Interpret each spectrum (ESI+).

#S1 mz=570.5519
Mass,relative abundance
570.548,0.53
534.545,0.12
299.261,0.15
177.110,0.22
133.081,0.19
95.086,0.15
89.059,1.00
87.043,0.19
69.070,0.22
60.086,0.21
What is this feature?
By mass alone: 95.086 C7H11+, 89.059 C4H9O2+, 69.070 C5H9+. Commonly read as 89.059 (polyethylene glycol unit), though other structures fit. RT 413 s.

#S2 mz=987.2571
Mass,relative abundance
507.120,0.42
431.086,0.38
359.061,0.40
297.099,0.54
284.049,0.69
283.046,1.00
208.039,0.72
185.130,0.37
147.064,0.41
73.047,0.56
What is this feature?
Unknown. RT 435 s.

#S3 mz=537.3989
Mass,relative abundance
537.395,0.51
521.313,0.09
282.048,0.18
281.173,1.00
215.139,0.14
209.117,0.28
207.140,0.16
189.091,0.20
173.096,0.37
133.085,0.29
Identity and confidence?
Ion formula probably C35H53O4+. Estimated probability 0.58. RT 583 s.
Annotated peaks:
537.395 = precursor
281.173 = C16H25O4+
209.117 = C12H17O3+
189.091 = C12H13O2+
173.096 = C12H13O+

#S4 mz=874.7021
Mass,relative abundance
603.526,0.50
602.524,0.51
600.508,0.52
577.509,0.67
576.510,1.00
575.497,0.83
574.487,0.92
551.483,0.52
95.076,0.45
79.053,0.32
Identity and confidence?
Ion formula probably C55H94NaO6+. The selected precursor is its M+1 isotope peak. RT 465 s.

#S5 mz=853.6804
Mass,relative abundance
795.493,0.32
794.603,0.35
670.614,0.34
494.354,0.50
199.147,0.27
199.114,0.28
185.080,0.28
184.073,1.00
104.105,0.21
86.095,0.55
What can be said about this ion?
Neutral losses: C3H9N to 794.603. By mass alone: 86.095 C5H12N+. RT 413 s.

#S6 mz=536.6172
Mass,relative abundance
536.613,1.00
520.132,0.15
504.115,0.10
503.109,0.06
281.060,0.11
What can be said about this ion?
Ion formula probably C37H78N+. RT 406 s.

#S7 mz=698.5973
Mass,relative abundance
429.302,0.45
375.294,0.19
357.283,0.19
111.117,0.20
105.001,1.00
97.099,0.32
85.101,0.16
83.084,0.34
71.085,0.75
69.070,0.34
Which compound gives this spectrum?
By mass alone: 111.117 C8H15+, 85.101 C6H13+, 71.085 C5H11+, 69.070 C5H9+. RT 718 s.

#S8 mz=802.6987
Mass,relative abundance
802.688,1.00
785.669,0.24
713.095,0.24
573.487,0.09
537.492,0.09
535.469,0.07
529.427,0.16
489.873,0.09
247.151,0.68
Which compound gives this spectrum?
Ion formula probably C50H92NO6+. RT 454 s.

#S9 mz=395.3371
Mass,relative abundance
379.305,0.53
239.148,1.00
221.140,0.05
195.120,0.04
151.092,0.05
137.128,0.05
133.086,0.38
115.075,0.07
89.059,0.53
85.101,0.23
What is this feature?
By mass alone: 89.059 C4H9O2+, 85.101 C6H13+. Commonly read as 89.059 (polyethylene glycol unit), though other structures fit. RT 777 s.

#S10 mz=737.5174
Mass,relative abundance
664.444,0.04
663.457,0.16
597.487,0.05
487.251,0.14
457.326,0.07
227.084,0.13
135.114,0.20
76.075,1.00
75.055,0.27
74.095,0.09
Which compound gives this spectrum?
By mass alone: 76.075 C3H10NO+, 75.055 C2H7N2O+, 74.095 C4H12N+. RT 528 s.

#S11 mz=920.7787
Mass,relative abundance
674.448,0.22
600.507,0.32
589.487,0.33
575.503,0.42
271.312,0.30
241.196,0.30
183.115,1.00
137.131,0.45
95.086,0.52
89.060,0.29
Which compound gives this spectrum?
Ion formula probably C59H102NO6+. Estimated probability 0.81. RT 610 s.
Annotated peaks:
600.507 = C39H68O4+•
589.487 = C40H63NO2+•
575.503 = C37H67O4+
241.196 = C18H25+
95.086 = C7H11+

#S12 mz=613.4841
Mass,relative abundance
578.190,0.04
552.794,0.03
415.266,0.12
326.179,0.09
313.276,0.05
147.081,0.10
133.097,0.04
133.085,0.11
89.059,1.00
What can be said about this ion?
Formula candidates: C34H65N2O7+, score 0.19. By mass alone: 89.059 C4H9O2+. Commonly read as 89.059 (polyethylene glycol unit), though other structures fit. RT 747 s.

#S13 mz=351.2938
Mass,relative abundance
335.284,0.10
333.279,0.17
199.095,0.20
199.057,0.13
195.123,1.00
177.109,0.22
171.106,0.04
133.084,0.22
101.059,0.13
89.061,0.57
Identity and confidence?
Neutral losses: H2O to 333.279. By mass alone: 89.061 C4H9O2+. Commonly read as 89.061 (polyethylene glycol unit), though other structures fit. RT 553 s.

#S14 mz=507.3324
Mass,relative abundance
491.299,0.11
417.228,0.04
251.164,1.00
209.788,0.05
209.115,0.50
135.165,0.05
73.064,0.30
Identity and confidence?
Formula candidates: C27H48NaO7+, score 0.15. RT 604 s.

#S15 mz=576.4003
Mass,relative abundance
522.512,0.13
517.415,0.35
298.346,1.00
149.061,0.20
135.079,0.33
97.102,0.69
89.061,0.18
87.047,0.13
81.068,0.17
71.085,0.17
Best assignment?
By mass alone: 97.102 C7H13+, 71.085 C5H11+. RT 653 s.

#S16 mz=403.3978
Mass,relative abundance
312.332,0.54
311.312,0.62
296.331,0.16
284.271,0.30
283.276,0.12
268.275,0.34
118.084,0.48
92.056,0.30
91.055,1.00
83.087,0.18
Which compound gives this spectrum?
Neutral losses: C3H9NO2 to 312.332. By mass alone: 91.055 C7H7+. Commonly read as 91.055 (benzyl or tropylium), though other structures fit. RT 811 s.

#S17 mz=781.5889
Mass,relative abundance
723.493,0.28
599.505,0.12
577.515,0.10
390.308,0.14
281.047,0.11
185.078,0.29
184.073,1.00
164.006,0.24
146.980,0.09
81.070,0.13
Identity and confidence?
A weak lead: SM 39:5;O3, C44H81N2O7P, [M+H]+. Estimated probability 0.57. RT 414 s.
Annotated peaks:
184.073 = C5H15NO4P+
81.070 = C6H9+

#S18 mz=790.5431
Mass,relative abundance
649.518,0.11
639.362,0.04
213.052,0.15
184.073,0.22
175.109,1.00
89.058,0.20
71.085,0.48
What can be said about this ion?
Neutral losses: C2H8NO4P to 649.518. By mass alone: 71.085 C5H11+. RT 706 s.

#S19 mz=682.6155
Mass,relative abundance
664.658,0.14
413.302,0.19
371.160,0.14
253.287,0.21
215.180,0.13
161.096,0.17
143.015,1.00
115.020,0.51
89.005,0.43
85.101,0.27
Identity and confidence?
By mass alone: 85.101 C6H13+. RT 670 s.

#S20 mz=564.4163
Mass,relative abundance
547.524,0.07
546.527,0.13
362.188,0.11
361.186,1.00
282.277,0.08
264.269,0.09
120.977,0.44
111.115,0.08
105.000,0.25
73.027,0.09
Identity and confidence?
Ion formula probably C30H62NO4S2+. This ion alone may not settle the call. Some main peaks are unassigned, so the spectrum may be mixed. RT 405 s.

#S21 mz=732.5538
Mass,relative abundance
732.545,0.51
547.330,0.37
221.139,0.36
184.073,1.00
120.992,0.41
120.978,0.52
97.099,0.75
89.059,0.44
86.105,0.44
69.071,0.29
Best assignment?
By mass alone: 89.059 C4H9O2+. Commonly read as 89.059 (polyethylene glycol unit), though other structures fit. RT 618 s.

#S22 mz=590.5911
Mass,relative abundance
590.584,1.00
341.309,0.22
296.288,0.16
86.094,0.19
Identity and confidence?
Ion formula probably C39H76NO2+. RT 427 s.

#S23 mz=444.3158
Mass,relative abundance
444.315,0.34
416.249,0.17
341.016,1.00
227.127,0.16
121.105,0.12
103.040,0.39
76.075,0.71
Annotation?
By mass alone: 103.040 C4H7O3+, 76.075 C3H10NO+. RT 521 s.

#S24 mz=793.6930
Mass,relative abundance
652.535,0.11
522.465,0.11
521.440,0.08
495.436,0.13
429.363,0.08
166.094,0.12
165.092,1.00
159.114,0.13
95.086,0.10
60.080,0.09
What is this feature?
By mass alone: 95.086 C7H11+, 60.080 C3H10N+. RT 462 s.

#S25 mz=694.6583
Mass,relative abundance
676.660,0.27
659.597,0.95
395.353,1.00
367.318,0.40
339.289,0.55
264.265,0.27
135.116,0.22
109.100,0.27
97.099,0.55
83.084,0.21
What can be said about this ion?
By mass alone: 135.116 C10H15+, 109.100 C8H13+. RT 437 s.

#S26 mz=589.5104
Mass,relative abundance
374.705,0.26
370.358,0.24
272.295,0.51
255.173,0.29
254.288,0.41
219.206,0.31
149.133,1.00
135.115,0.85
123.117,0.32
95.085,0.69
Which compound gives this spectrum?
By mass alone: 149.133 C11H17+, 123.117 C9H15+, 95.085 C7H11+. RT 411 s.

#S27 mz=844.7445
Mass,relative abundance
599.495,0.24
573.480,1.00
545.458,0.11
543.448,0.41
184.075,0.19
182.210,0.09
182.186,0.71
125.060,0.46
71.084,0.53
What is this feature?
Composition C53H98NO6+; not identified further. RT 687 s.

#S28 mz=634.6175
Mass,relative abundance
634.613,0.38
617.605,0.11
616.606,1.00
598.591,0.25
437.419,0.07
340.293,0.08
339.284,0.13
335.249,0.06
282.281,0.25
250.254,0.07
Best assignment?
C41H80NO3+; most likely C41H79NO3 as [M+H]+. No structure assigned. Class: Sphingolipids. Estimated probability 0.91. RT 426 s.
Annotated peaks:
634.613 = precursor
616.606 = C41H78NO2+ loss of H2O
598.591 = C41H76NO+ loss of 2 H2O
282.281 = C18H36NO+
250.254 = C17H32N+

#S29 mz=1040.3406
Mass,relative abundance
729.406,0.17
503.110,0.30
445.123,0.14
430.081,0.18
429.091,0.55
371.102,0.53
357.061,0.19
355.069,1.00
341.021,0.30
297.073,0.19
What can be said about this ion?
Likely siloxane background ion. Estimated probability 0.95. RT 410 s.

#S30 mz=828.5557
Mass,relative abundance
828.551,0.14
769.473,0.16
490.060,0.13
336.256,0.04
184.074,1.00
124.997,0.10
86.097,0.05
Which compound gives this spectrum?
Ion formula probably C46H80NNaO8P+. This ion alone may not settle the call. Estimated probability 0.72. RT 445 s.
Annotated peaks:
828.551 = precursor
769.473 = C43H71NaO8P+ loss of C3H9N

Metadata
Instrument: 6560 Q-TOF LC/MS
Study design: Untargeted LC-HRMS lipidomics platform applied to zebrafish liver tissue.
Run type: pooled QC
Data set: Lipidomics of zebrafish liver tissues
Keywords: lipidomics
